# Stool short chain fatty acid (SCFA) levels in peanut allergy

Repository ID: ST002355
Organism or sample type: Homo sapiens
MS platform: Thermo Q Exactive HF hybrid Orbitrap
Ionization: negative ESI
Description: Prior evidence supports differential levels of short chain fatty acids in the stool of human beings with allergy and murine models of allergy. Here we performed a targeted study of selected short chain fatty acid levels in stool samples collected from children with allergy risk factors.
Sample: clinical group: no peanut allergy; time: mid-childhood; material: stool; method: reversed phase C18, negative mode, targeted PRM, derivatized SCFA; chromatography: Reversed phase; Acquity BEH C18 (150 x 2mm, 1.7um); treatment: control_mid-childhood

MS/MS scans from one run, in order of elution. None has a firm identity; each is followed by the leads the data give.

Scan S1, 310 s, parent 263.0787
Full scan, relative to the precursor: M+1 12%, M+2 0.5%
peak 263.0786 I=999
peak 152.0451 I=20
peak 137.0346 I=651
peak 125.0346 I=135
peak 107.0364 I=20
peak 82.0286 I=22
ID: Tentative composition C11H11N4O4-.
Peak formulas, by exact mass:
m/z 125.0346 C5H5N2O2-
m/z 137.0346 C6H5N2O2-
m/z 263.0786 C11H11N4O4- (precursor)

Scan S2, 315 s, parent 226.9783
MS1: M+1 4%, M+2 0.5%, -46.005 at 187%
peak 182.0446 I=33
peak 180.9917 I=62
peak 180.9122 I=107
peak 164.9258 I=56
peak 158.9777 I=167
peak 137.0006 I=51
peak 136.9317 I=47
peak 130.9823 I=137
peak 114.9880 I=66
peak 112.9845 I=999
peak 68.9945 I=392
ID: Likely inorganic or metal-containing ion.

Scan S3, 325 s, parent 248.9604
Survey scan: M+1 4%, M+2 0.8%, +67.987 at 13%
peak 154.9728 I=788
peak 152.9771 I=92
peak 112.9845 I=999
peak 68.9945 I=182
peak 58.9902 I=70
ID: Likely inorganic or metal-containing ion.

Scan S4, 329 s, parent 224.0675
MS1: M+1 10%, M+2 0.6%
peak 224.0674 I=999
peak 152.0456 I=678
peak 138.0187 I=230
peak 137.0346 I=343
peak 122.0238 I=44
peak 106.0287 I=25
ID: Likely 2-hydroxy-N'-(4-nitrophenyl)propanehydrazide, CC(O)C(=O)NNc1ccc([N+](=O)[O-])cc1 (C9H11N3O4, [M-H]-).
Peak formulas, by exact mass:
m/z 122.0238 C6H4NO2- from *c1ccc([N+](=O)[O-])cc1
m/z 137.0346 C6H5N2O2- from *Nc1ccc([N+](=O)[O-])cc1
m/z 138.0187 C6H4NO3- loss of C3H6N2O
m/z 152.0456 C6H6N3O2- from *NNc1ccc([N+](=O)[O-])cc1
m/z 224.0674 C9H10N3O4- (precursor)
Structure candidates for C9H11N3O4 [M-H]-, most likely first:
2-hydroxy-N'-(4-nitrophenyl)propanehydrazide, CC(O)C(=O)NNc1ccc([N+](=O)[O-])cc1 (0.72)
none of these (0.28)

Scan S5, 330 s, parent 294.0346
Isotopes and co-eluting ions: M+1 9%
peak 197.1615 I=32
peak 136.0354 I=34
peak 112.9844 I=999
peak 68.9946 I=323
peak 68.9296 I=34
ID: Likely formula C7H7N3O3 ([M+CF3COO]-, ion C9H7F3N3O5-). Another ion of the same compound would help confirm this.
Peak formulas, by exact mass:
m/z 68.9946 CF3-
m/z 112.9844 C2F3O2-

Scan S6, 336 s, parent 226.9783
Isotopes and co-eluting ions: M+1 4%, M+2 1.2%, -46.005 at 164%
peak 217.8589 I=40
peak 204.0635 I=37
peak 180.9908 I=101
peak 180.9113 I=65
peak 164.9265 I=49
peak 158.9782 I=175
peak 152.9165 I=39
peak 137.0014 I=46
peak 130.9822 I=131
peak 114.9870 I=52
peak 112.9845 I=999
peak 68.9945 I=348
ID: Likely inorganic or metal-containing ion.

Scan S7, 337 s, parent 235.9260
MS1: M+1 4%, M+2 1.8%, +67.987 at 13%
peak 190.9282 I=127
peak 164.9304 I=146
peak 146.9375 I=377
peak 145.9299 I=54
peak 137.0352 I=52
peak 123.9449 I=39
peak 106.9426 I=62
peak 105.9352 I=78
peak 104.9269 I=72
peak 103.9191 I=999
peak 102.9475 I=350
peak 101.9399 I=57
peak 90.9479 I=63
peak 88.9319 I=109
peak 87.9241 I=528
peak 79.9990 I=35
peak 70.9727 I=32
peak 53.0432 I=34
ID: Likely inorganic or metal-containing ion.

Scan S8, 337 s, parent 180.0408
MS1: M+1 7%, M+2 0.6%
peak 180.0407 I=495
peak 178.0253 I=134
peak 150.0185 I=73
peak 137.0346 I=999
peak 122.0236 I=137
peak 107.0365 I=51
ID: Likely formula C7H7N3O3 ([M-H]-, ion C7H6N3O3-).
Peak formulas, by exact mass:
m/z 122.0236 C6H4NO2- loss of CH2N2O
m/z 137.0346 C6H5N2O2- loss of HNCO
m/z 180.0407 C7H6N3O3- (precursor)
Structure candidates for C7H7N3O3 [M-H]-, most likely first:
N-(4-nitroanilino)formamide, O=CNNc1ccc([N+](=O)[O-])cc1 (0.23)
2-hydrazinyl-5-nitrobenzaldehyde, NNc1ccc([N+](=O)[O-])cc1C=O (0.05)
none of these (0.72)

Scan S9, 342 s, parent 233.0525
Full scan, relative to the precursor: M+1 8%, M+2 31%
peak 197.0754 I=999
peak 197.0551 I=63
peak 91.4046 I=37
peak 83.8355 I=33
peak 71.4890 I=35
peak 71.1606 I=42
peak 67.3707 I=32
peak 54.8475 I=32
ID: Tentative composition C9H14ClN2OS-. A better scan would help confirm this.
Peak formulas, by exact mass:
m/z 197.0754 C9H13N2OS- loss of HCl

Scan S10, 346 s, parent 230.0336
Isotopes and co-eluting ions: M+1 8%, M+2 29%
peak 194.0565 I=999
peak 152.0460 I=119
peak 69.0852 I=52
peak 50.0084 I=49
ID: Tentative composition C8H9ClN3O3-.
Peak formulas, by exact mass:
m/z 152.0460 C6H6N3O2- loss of C2H3ClO
m/z 194.0565 C8H8N3O3- loss of HCl
Structure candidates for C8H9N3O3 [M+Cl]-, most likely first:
N-(4-amino-3-nitrophenyl)acetamide, CC(=O)Nc1ccc(N)c([N+](=O)[O-])c1 (0.30)
none of these (0.70)

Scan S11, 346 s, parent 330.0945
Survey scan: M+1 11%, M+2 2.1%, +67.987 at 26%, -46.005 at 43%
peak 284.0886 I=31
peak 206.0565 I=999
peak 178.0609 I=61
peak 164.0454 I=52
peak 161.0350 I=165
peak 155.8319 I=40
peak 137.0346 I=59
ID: Tentative composition C12H16N3O8-. A better scan would help confirm this.
Peak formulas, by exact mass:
m/z 137.0346 C6H5N2O2-
m/z 161.0350 C8H5N2O2-
m/z 164.0454 C7H6N3O2-
m/z 178.0609 C8H8N3O2-
m/z 206.0565 C9H8N3O3-

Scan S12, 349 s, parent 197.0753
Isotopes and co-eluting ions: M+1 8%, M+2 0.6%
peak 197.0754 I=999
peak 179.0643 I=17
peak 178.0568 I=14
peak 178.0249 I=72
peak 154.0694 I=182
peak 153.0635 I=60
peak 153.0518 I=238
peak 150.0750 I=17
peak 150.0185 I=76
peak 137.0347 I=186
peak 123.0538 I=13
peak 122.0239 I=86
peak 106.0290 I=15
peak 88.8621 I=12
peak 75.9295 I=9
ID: Precursor loses HNCO to 154.0694.

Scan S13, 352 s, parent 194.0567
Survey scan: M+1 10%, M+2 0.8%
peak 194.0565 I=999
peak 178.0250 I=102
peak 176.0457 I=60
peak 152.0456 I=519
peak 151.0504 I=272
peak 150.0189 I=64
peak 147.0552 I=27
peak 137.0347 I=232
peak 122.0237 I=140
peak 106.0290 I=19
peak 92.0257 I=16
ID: [M-H]- of C8H9N3O3; a weak lead is N'-(4-nitrophenyl)acetohydrazide, CC(=O)NNc1ccc([N+](=O)[O-])cc1 or something close to it.
Peak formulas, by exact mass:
m/z 122.0237 C6H4NO2- loss of C2H4N2O
m/z 137.0347 C6H5N2O2- loss of C2H3NO
m/z 150.0189 C7H4NO3- loss of CH4N2
m/z 151.0504 C7H7N2O2- loss of HNCO
m/z 152.0456 C6H6N3O2- loss of C2H2O
m/z 176.0457 C8H6N3O2- loss of H2O
m/z 178.0250 C7H4N3O3- loss of CH4
m/z 194.0565 C8H8N3O3- (precursor)
Structure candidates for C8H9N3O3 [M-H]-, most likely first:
N'-(4-nitrophenyl)acetohydrazide, CC(=O)NNc1ccc([N+](=O)[O-])cc1 (0.33)
none of these (0.67)

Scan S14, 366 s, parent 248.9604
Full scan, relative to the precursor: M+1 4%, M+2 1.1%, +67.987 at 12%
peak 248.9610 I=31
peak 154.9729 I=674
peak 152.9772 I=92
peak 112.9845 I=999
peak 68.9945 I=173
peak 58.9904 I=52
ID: Likely inorganic or metal-containing ion.

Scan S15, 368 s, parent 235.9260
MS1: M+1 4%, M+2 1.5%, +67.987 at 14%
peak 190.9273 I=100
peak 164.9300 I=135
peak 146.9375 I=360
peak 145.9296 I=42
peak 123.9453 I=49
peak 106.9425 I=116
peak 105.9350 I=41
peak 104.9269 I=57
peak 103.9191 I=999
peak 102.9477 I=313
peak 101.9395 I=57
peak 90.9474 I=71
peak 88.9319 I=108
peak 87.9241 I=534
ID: Likely inorganic or metal-containing ion.

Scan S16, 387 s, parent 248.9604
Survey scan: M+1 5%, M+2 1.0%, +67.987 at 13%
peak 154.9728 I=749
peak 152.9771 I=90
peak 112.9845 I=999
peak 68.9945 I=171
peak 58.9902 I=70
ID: Likely inorganic or metal-containing ion.

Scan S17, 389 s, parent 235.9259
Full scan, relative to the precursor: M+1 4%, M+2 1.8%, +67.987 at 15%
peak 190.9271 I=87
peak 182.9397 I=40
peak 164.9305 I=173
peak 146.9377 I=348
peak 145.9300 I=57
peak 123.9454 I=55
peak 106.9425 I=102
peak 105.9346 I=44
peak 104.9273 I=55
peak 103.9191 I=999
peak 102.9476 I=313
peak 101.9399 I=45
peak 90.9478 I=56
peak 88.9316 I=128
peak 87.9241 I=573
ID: Likely inorganic or metal-containing ion.

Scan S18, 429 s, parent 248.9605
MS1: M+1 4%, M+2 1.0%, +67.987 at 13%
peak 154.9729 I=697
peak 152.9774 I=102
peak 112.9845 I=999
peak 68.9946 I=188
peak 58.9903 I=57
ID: Likely inorganic or metal-containing ion.

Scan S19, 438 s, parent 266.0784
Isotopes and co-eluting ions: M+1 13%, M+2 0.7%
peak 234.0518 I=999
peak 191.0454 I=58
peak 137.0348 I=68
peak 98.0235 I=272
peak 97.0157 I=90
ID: Precursor loses CH4O to 234.0518. Candidate ion formulas, none certain: C11H12N3O5- (65% of fragment height).

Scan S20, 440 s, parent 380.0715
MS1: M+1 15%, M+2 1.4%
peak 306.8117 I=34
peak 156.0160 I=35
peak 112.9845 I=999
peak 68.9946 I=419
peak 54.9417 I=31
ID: Likely inorganic or metal-containing ion.

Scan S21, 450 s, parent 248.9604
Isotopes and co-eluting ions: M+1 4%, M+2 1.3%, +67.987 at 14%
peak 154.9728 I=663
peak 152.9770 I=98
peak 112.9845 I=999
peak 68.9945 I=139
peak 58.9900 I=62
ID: Likely inorganic or metal-containing ion.

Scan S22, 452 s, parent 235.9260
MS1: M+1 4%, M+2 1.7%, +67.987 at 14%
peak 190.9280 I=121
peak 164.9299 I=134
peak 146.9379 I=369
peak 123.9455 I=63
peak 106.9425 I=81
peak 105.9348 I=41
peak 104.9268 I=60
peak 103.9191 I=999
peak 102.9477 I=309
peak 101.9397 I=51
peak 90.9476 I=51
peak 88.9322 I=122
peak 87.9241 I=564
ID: Likely inorganic or metal-containing ion.
